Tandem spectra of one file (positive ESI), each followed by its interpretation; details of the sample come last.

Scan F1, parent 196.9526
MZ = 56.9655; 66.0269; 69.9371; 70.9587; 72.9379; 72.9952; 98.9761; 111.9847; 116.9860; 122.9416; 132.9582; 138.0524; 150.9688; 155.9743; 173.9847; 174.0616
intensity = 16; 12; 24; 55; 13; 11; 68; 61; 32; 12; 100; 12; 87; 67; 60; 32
Reads as inorganic or metal-containing ion. (p = 0.65). Collision energy 27.5.

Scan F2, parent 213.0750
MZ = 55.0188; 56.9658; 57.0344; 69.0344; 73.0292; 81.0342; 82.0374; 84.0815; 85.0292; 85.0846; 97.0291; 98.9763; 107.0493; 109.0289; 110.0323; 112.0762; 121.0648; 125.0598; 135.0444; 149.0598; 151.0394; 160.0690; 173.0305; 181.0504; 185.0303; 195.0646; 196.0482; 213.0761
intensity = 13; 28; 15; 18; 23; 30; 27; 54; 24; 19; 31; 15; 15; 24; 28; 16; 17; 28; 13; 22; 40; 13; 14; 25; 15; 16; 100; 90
Losses from the precursor: NH3 to 196.0482, H2O to 195.0646, CH2O2 + H2O to 149.0598. Low-mass fragments fit 125.0598 C7H9O2+, 121.0648 C8H9O+, 109.0289 C6H5O2+, 107.0493 C7H7O+. Collision energy 27.5.

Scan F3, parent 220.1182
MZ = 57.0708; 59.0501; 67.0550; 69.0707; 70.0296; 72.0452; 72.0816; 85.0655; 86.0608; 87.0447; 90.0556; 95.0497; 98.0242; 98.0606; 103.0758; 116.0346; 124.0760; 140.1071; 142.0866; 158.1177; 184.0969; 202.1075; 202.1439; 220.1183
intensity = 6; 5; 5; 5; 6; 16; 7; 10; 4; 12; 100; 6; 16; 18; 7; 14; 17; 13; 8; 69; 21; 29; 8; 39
[M+H]+ of C9H17NO5, probably pantothenic acid, CC(C)(CO)C(O)C(=O)NCCC(=O)O. (p = 0.83). Collision energy 27.5.
Candidates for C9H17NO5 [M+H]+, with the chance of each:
- pantothenic acid, CC(C)(CO)C(O)C(=O)NCCC(=O)O (83%)
- none of these (17%)
Peak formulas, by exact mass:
- 57.0708 = C4H9+
- 59.0501 = C3H7O+
- 67.0550 = C5H7+
- 69.0707 = C5H9+
- 70.0296 = C3H4NO+
- 72.0452 = C3H6NO+
- 72.0816 = C4H10N+
- 85.0655 = C5H9O+
- 86.0608 = C4H8NO+
- 87.0447 = C4H7O2+
- 90.0556 = C3H8NO2+
- 95.0497 = C6H7O+
- 98.0242 = C4H4NO2+
- 98.0606 = C5H8NO+
- 103.0758 = C5H11O2+
- 116.0346 = C4H6NO3+
- 124.0760 = C7H10NO+
- 140.1071 = C8H14NO+
- 142.0866 = C7H12NO2+
- 158.1177 = C8H16NO2+
- 184.0969 = C9H14NO3+
- 202.1075 = C9H16NO4+
- 220.1183 = C9H18NO5+ precursor

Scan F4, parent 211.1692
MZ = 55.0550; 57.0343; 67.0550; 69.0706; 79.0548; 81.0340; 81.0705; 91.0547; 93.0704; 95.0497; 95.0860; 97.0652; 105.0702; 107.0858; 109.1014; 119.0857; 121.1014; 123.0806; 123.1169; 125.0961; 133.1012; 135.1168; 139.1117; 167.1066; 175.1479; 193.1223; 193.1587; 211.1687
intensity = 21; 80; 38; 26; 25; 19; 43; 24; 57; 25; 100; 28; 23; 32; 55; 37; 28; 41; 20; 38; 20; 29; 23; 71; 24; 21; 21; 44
A weak lead: FA 13:1;O, C13H24O3, [M+H-H2O]+. (p = 0.70). Collision energy 27.5.
Peak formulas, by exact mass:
- 55.0550 = C4H7+
- 57.0343 = C3H5O+
- 67.0550 = C5H7+
- 69.0706 = C5H9+
- 79.0548 = C6H7+
- 81.0340 = C5H5O+
- 81.0705 = C6H9+
- 91.0547 = C7H7+
- 93.0704 = C7H9+
- 95.0497 = C6H7O+
- 95.0860 = C7H11+
- 97.0652 = C6H9O+
- 105.0702 = C8H9+
- 107.0858 = C8H11+
- 109.1014 = C8H13+
- 121.1014 = C9H13+
- 123.0806 = C8H11O+
- 123.1169 = C9H15+
- 125.0961 = C8H13O+
- 133.1012 = C10H13+
- 135.1168 = C10H15+
- 139.1117 = C9H15O+
- 167.1066 = C10H15O2+
- 175.1479 = C13H19+
- 193.1587 = C13H21O+
- 211.1687 = C13H23O2+ precursor

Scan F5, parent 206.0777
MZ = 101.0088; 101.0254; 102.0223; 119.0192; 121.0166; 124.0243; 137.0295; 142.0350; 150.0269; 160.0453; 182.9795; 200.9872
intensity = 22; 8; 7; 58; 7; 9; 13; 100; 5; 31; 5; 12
Probably not a sample metabolite as such: magnesium adduct ion, MgC8H12N3O2+. (p = 0.63). Collision energy 27.5.

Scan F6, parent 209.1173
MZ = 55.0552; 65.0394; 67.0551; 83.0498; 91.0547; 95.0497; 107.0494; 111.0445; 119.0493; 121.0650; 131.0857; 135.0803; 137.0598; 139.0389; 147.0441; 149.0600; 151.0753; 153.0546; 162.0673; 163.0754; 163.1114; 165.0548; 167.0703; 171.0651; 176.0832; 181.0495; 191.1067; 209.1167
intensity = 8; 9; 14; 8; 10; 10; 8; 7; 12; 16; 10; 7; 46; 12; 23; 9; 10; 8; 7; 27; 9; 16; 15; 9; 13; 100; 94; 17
Composition C12H17O3+; not identified further. (p = 1.00). Collision energy 27.5.
Peak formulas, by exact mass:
- 55.0552 = C4H7+
- 65.0394 = C5H5+
- 67.0551 = C5H7+
- 83.0498 = C5H7O+
- 91.0547 = C7H7+
- 95.0497 = C6H7O+
- 107.0494 = C7H7O+
- 111.0445 = C6H7O2+
- 119.0493 = C8H7O+
- 121.0650 = C8H9O+
- 131.0857 = C10H11+
- 135.0803 = C9H11O+
- 137.0598 = C8H9O2+
- 139.0389 = C7H7O3+
- 147.0441 = C9H7O2+
- 149.0600 = C9H9O2+
- 151.0753 = C9H11O2+
- 153.0546 = C8H9O3+
- 163.0754 = C10H11O2+
- 163.1114 = C11H15O+
- 165.0548 = C9H9O3+
- 167.0703 = C9H11O3+
- 176.0832 = C11H12O2+•
- 191.1067 = C12H15O2+
- 209.1167 = C12H17O3+ precursor

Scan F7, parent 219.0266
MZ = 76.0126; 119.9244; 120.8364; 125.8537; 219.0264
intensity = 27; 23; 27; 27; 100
Reads as inorganic or metal-containing ion. (p = 0.65). Collision energy 27.5.

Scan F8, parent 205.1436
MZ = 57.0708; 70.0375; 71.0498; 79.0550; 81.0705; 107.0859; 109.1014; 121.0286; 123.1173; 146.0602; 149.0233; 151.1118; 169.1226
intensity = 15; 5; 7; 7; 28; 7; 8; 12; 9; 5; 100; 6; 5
Ion C10H21O4+, likely [M+H]+ of C10H20O4; structure open. Much of the strong signal is not assigned to this ion. Collision energy 27.5.

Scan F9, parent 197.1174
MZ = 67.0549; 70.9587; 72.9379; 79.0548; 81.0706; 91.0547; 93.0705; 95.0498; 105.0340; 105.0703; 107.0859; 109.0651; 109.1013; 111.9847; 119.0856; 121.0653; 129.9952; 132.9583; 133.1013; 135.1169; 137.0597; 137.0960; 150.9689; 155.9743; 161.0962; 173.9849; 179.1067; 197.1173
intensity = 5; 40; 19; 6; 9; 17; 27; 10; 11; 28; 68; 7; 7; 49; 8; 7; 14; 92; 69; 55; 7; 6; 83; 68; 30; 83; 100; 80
Ion C11H17O3+, likely [M+H]+ of C11H16O3; structure open. Collision energy 27.5.

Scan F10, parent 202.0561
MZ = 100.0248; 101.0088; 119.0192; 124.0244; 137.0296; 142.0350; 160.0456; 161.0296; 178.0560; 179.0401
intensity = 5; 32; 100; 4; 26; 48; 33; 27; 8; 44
Losses from the precursor: C2H2O to 160.0456, C2H4O2 to 142.0350. Collision energy 27.5.

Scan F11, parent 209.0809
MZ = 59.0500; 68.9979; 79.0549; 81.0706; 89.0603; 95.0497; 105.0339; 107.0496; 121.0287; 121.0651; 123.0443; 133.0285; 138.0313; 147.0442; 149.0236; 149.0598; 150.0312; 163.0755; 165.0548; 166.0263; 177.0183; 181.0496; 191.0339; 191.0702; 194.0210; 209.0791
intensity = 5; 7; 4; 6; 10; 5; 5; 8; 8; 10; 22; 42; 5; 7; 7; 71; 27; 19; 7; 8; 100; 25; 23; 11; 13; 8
Ion C11H13O4+, likely [M+H]+ of C11H12O4; structure open. (p = 1.00). Collision energy 27.5.
Candidates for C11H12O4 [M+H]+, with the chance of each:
- 5-(3,4-Dihydroxybenzyl)-4,5-dihydrofuran-2(3H)-one, O=C1CCC(Cc2ccc(O)c(O)c2)O1 (12%)
- 5-(3',5'-dihydroxyphenyl)-gamma-valerolactone, O=C1CCC(Cc2cc(O)cc(O)c2)O1 (4%)
- none of these (84%)
Peak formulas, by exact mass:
- 59.0500 = C3H7O+
- 68.9979 = C3HO2+
- 79.0549 = C6H7+
- 81.0706 = C6H9+
- 89.0603 = C4H9O2+
- 95.0497 = C6H7O+
- 105.0339 = C7H5O+
- 107.0496 = C7H7O+
- 121.0287 = C7H5O2+
- 121.0651 = C8H9O+
- 123.0443 = C7H7O2+
- 133.0285 = C8H5O2+
- 147.0442 = C9H7O2+
- 149.0236 = C8H5O3+
- 149.0598 = C9H9O2+
- 150.0312 = C8H6O3+•
- 163.0755 = C10H11O2+
- 165.0548 = C9H9O3+
- 181.0496 = C9H9O4+
- 191.0702 = C11H11O3+
- 209.0791 = C11H13O4+ precursor

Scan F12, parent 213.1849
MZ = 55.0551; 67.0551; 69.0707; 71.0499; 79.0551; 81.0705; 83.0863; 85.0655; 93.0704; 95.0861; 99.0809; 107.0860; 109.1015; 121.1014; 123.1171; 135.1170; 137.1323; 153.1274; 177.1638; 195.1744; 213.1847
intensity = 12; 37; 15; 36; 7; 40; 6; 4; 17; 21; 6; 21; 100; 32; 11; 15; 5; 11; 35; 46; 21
Ion C13H25O2+, likely [M+H]+ of C13H24O2; structure open. (p = 0.89). Collision energy 27.5.
Peak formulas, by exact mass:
- 55.0551 = C4H7+
- 67.0551 = C5H7+
- 69.0707 = C5H9+
- 71.0499 = C4H7O+
- 79.0551 = C6H7+
- 81.0705 = C6H9+
- 83.0863 = C6H11+
- 85.0655 = C5H9O+
- 93.0704 = C7H9+
- 95.0861 = C7H11+
- 99.0809 = C6H11O+
- 107.0860 = C8H11+
- 109.1015 = C8H13+
- 123.1171 = C9H15+
- 135.1170 = C10H15+
- 137.1323 = C10H17+
- 153.1274 = C10H17O+
- 177.1638 = C13H21+
- 195.1744 = C13H23O+
- 213.1847 = C13H25O2+ precursor

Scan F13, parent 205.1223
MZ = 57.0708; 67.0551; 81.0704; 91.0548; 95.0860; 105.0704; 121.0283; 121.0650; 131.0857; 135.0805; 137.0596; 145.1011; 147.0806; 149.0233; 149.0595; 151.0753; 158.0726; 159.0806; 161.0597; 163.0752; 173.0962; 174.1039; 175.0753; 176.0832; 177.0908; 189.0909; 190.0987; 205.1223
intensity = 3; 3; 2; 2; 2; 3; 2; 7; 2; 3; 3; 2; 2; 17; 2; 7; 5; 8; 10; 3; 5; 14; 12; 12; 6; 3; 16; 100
Composition C13H17O2+; not identified further. (p = 0.99). Collision energy 27.5.
Peak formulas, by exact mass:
- 57.0708 = C4H9+
- 67.0551 = C5H7+
- 81.0704 = C6H9+
- 91.0548 = C7H7+
- 95.0860 = C7H11+
- 105.0704 = C8H9+
- 121.0283 = C7H5O2+
- 121.0650 = C8H9O+
- 131.0857 = C10H11+
- 135.0805 = C9H11O+
- 137.0596 = C8H9O2+
- 145.1011 = C11H13+
- 147.0806 = C10H11O+
- 149.0595 = C9H9O2+
- 151.0753 = C9H11O2+
- 158.0726 = C11H10O+•
- 159.0806 = C11H11O+
- 161.0597 = C10H9O2+
- 163.0752 = C10H11O2+
- 173.0962 = C12H13O+
- 174.1039 = C12H14O+•
- 175.0753 = C11H11O2+
- 176.0832 = C11H12O2+•
- 177.0908 = C11H13O2+
- 189.0909 = C12H13O2+
- 190.0987 = C12H14O2+•
- 205.1223 = C13H17O2+ precursor

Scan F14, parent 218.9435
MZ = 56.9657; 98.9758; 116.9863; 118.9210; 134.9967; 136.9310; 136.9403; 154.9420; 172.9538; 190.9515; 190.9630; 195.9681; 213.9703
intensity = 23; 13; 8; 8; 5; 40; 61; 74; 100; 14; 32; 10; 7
Reads as inorganic or metal-containing ion. (p = 0.65). Collision energy 27.5.

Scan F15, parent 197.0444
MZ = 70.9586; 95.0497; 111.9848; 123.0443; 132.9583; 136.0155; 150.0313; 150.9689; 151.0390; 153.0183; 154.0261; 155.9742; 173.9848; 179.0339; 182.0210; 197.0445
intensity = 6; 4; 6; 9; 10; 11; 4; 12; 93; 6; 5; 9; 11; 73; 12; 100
Ion C9H9O5+, likely [M+H]+ of C9H8O5; structure open. (p = 0.74). Collision energy 27.5.
Candidates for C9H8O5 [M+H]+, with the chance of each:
- Epicoccone B, Cc1c(O)c(O)c(O)c2c1COC2=O (8%)
- 4,5,6-trihydroxy-7-methylphthalide, Cc1c(O)c(O)c(O)c2c1C(=O)OC2 (4%)
- Cc1cc(=O)c(O)c(O)c(O)c1C=O (in silico) (3%)
- none of these (85%)
Peak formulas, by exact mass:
- 95.0497 = C6H7O+
- 123.0443 = C7H7O2+
- 136.0155 = C7H4O3+•
- 151.0390 = C8H7O3+
- 153.0183 = C7H5O4+
- 179.0339 = C9H7O4+
- 182.0210 = C8H6O5+•
- 197.0445 = C9H9O5+ precursor

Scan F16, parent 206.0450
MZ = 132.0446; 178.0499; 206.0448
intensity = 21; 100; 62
[M+H]+ of C10H7NO4; best candidate, uncertain: xanthurenic acid, O=C(O)c1cc(O)c2cccc(O)c2n1. (p = 0.52). Collision energy 27.5.
Candidates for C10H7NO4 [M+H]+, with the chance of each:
- xanthurenic acid, O=C(O)c1cc(O)c2cccc(O)c2n1 (52%)
- 6-hydroxykynurenic acid, O=C(O)c1cc(=O)c2cc(O)ccc2[nH]1 (4%)
- none of these (44%)
Peak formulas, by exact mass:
- 132.0446 = C8H6NO+
- 178.0499 = C9H8NO3+
- 206.0448 = C10H8NO4+ precursor

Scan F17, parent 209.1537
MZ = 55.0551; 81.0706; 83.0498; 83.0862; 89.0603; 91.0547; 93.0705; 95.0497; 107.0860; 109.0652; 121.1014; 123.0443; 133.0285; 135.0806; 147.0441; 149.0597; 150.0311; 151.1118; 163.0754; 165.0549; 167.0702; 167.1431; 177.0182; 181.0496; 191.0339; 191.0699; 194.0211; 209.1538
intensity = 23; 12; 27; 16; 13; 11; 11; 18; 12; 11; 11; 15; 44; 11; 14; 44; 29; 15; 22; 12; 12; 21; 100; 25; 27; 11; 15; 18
Tentative composition C13H21O2+. Much of the strong signal is not assigned to this ion. Collision energy 27.5.

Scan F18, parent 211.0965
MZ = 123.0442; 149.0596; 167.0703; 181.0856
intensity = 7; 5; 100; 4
Tentative composition C11H15O4+. The call may need more than this one scan. (p = 0.73). Collision energy 27.5.
Peak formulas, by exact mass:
- 123.0442 = C7H7O2+
- 149.0596 = C9H9O2+
- 167.0703 = C9H11O3+
- 181.0856 = C10H13O3+

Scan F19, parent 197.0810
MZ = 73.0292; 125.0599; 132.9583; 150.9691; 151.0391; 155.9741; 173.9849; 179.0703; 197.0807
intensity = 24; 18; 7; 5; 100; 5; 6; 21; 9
[M+H]+ of C10H12O4; best candidate, uncertain: beta-Hydroxypropiovanillone, COc1cc(C(=O)CCO)ccc1O. Likely class: Organooxygen compounds. (p = 0.62). Collision energy 27.5.
Candidates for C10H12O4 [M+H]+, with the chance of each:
- beta-Hydroxypropiovanillone, COc1cc(C(=O)CCO)ccc1O (62%)
- none of these (38%)
Peak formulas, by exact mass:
- 73.0292 = C3H5O2+
- 125.0599 = C7H9O2+
- 151.0391 = C8H7O3+
- 179.0703 = C10H11O3+
- 197.0807 = C10H13O4+ precursor

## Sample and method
Source given for the study: Ardisia japonica
MS platform: Q Exactive
Data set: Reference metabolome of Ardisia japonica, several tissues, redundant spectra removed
